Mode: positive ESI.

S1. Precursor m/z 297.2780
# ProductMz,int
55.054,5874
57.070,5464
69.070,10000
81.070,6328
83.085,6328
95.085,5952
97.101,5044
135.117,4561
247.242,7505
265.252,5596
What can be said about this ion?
A weak lead: FA 18:1 methyl ester, C19H36O2, [M+H]+. Confidence 0.65. Retention time: 1 s.
Peaks: 265.252: C18H33O+ (CH4O lost) | 247.242: C18H31+ (CH6O2 lost) | 135.117: C10H15+ (C9H22O2 lost) | 97.101: C7H13+ | 95.085: C7H11+ | 83.085: C6H11+ | 81.070: C6H9+ | 69.070: C5H9+ | 57.070: C4H9+ | 55.054: C4H7+

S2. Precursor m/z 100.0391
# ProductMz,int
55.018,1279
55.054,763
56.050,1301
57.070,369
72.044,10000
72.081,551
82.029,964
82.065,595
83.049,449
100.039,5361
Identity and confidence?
[M+H]+ of C4H5NO2; best candidate, uncertain: Succinimide, O=C1CCC(=O)N1. Confidence 0.56. Retention time: 2 s.
Peaks: 100.039: C4H6NO2+ precursor | 82.029: C4H4NO+ (H2O lost) | 72.044: C3H6NO+ (CO lost) | 56.050: C3H6N+ (CO2 lost) | 55.018: C3H3O+ (CH3NO lost)
Chance of each structure for C4H5NO2 [M+H]+: Succinimide, O=C1CCC(=O)N1, p=0.56 | 5-iminooxolan-2-one, N=C1CCC(=O)O1, p=0.12 | other, p=0.32

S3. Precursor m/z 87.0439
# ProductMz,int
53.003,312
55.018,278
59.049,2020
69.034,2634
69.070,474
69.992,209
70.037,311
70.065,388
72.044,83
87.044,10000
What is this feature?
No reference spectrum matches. Formula: undetermined. Losses from the precursor: H2O to 69.034, CO to 59.049, CH4O to 55.018. By mass alone: 69.034 C4H5O+, 59.049 C3H7O+, 55.018 C3H3O+. Retention time: 4 s.

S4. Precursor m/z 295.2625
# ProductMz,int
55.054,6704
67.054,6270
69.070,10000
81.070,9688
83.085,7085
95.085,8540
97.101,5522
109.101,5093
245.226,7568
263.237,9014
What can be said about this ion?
A weak lead: FA 18:1;O methyl ester, C19H36O3, [M+H-H2O]+. Confidence 0.66. Retention time: 9 s.
Peaks: 263.237: C18H31O+ (CH4O lost) | 245.226: C18H29+ (CH6O2 lost) | 109.101: C8H13+ (C11H22O2 lost) | 97.101: C7H13+ (C12H22O2 lost) | 95.085: C7H11+ | 83.085: C6H11+ | 81.070: C6H9+ | 69.070: C5H9+ | 67.054: C5H7+ | 55.054: C4H7+

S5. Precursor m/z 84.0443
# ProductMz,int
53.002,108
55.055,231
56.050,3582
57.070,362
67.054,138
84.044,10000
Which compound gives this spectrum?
C4H6NO+; most likely C4H5NO as [M+H]+. No structure assigned. Confidence 0.80. Retention time: 12 s.
Peaks: 84.044: C4H6NO+ precursor | 56.050: C3H6N+ (CO lost)

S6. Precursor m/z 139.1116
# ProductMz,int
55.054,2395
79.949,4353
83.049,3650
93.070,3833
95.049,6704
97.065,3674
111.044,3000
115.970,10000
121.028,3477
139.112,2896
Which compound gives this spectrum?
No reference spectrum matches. Formula: undetermined. Losses from the precursor: C3H6 to 97.065, C2H6O to 93.070, C4H8 to 83.049. By mass alone: 97.065 C6H9O+, 95.049 C6H7O+, 93.070 C7H9+, 83.049 C5H7O+, 55.054 C4H7+. Retention time: 14 s.

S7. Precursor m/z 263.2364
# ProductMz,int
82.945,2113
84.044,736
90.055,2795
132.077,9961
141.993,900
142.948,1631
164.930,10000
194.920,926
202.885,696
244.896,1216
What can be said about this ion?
Ion formula C18H31O+; adduct and structure open. A better scan would help confirm this. Some main peaks are unassigned, so the spectrum may be mixed. Retention time: 15 s.

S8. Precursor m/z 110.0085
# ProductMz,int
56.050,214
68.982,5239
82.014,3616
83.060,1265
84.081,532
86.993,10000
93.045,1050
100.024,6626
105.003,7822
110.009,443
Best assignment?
Probably not a sample metabolite as such: magnesium adduct ion, MgC3H4NO2+. Confidence 0.97. Retention time: 18 s.

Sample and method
Acquired on: Q Exactive
This injection: method: reverse phase C8, positive ESI, Q Exactive Plus, ddMS2; run type: pooled QC
Title: Mice GIMap Large-Intestine Positive
